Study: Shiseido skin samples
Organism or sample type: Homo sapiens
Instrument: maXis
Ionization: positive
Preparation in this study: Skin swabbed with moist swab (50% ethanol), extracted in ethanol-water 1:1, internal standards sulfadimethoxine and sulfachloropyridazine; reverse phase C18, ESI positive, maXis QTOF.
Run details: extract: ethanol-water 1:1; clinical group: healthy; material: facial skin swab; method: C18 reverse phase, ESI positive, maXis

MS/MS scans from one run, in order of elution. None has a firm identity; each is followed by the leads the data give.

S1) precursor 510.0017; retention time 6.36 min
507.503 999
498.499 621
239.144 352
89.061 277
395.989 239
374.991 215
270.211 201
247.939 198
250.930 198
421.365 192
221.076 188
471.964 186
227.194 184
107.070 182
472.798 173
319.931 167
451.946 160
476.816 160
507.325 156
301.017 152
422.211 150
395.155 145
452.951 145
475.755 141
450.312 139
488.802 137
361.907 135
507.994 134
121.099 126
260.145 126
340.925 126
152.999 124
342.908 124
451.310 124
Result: Low-mass fragments fit 107.070 C4H11O3+, 89.061 C4H9O2+.

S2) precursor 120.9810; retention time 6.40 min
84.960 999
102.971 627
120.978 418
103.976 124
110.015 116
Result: Reads as inorganic or metal-containing ion. This scan alone may not settle the call.

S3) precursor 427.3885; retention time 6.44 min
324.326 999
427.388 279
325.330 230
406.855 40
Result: Tentatively carboxymethyl-dimethyl-[3-(octadecanoylamino)propyl]azanium, CCCCCCCCCCCCCCCCCC(=O)NCCC[N+](C)(C)CC(=O)[O-] or a related isomer (C25H50N2O3, [M+H]+). This scan alone may not settle the call.
Structure candidates for C25H50N2O3 [M+H]+, most likely first: 55% carboxymethyl-dimethyl-[3-(octadecanoylamino)propyl]azanium, CCCCCCCCCCCCCCCCCC(=O)NCCC[N+](C)(C)CC(=O)[O-]; 4% CC(C)CCCCCCCCCCCCCCC(=O)NCCC[N+](C)(C)CC(=O)[O-]; 41% other
Peak assignments: 324.326 C21H42NO+; 427.388 C25H51N2O3+ precursor

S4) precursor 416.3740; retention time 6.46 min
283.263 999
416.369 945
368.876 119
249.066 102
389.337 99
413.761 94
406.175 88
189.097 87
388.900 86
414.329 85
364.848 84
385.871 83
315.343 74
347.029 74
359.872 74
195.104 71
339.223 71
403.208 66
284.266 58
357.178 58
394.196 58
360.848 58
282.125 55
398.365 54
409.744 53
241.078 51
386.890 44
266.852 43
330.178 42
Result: Tentative composition C24H50NO4+.
Peak assignments: 283.263 C18H35O2+; 398.365 C24H48NO3+ loss of H2O; 416.369 C24H50NO4+ precursor

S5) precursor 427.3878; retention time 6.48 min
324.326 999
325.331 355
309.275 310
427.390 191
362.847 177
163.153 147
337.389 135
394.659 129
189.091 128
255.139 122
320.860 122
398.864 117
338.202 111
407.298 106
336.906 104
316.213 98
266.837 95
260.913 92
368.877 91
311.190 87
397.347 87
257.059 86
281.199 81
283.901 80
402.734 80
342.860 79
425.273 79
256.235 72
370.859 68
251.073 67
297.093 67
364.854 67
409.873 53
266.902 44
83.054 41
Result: The ion is C25H51N2O3+. This scan alone may not settle the call.

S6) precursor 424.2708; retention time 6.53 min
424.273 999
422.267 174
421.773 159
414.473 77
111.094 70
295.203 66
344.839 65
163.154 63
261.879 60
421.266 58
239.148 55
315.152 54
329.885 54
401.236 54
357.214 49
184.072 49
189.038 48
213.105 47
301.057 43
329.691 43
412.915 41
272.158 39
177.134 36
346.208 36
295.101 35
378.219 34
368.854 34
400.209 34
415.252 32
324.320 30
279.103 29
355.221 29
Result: Low-mass fragments fit 163.154 C6H19N4O+, 111.094 C6H11N2+.

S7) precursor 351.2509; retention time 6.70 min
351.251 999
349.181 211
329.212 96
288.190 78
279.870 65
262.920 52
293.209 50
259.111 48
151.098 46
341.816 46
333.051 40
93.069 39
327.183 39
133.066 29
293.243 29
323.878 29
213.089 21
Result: The ion is C19H36NaO4+. This ion alone may not settle the call.

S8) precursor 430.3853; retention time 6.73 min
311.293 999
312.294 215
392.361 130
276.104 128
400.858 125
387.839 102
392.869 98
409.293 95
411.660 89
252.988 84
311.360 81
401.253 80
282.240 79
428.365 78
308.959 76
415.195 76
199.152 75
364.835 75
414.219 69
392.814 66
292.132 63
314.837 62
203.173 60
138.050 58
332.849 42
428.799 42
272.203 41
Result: Tentative composition C25H52NO4+. This scan alone may not settle the call.
Peak assignments: 311.293 C20H39O2+

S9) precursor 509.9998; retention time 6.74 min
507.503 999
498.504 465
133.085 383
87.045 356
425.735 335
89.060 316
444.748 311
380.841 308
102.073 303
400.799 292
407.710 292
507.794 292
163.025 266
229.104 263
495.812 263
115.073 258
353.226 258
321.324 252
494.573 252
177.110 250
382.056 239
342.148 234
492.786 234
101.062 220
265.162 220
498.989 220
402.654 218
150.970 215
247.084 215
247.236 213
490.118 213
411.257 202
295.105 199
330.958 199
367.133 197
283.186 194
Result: Low-mass fragments fit 101.062 C5H9O2+, 89.060 C4H9O2+, 87.045 C4H7O2+.

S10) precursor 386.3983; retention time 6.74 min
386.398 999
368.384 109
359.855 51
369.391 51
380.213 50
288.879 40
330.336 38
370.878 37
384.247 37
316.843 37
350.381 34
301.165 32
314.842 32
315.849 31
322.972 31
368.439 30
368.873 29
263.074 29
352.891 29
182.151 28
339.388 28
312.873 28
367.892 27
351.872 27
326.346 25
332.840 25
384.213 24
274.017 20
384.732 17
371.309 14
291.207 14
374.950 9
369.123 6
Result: Tentative composition C24H52NO2+. This scan alone may not settle the call.

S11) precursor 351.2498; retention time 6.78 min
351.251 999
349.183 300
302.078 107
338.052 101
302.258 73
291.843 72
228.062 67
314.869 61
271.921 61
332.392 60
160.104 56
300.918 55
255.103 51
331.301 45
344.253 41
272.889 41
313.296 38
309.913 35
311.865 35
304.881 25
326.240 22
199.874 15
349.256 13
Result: Tentative composition C19H36NaO4+. This ion alone may not settle the call.

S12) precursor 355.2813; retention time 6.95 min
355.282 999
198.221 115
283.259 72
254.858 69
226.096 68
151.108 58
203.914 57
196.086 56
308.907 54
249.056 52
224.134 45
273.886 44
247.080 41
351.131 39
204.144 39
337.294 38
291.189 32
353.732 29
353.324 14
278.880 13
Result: Tentative composition C21H39O4+. This scan alone may not settle the call.

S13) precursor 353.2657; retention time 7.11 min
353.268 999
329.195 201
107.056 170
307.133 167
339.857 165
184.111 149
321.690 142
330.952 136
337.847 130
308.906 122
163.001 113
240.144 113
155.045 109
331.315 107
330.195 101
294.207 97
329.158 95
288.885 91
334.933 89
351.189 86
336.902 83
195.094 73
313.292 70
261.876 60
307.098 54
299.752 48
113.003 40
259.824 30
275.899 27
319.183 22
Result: The ion is C19H38NaO4+. This ion alone may not settle the call. Much of the strong signal is not assigned to this ion.

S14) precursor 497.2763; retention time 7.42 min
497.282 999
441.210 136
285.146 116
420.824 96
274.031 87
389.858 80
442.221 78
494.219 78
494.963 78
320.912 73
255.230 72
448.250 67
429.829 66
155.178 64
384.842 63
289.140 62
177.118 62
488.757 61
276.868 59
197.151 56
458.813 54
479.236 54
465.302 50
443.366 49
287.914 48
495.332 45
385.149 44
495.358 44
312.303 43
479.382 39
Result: The ion is C28H43NaO4P+. This ion alone may not settle the call.

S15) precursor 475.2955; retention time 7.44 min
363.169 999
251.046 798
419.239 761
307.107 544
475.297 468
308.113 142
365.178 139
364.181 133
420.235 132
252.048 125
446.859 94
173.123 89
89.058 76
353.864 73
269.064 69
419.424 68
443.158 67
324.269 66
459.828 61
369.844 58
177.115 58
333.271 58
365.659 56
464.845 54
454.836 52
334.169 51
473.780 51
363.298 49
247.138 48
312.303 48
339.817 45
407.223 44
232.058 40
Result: [M+H]+ of C28H43O4P; best candidate, uncertain: bis(2,4-ditert-butylphenyl) hydrogen phosphate, CC(C)(C)c1ccc(OP(=O)(O)Oc2ccc(C(C)(C)C)cc2C(C)(C)C)c(C(C)(C)C)c1.
Structure candidates for C28H43O4P [M+H]+, most likely first: 54% bis(2,4-ditert-butylphenyl) hydrogen phosphate, CC(C)(C)c1ccc(OP(=O)(O)Oc2ccc(C(C)(C)C)cc2C(C)(C)C)c(C(C)(C)C)c1; 46% other
Peak assignments: 251.046 C12H12O4P+; 307.107 C16H20O4P+; 363.169 C20H28O4P+; 419.239 C24H36O4P+ loss of C4H8; 475.297 C28H44O4P+ precursor
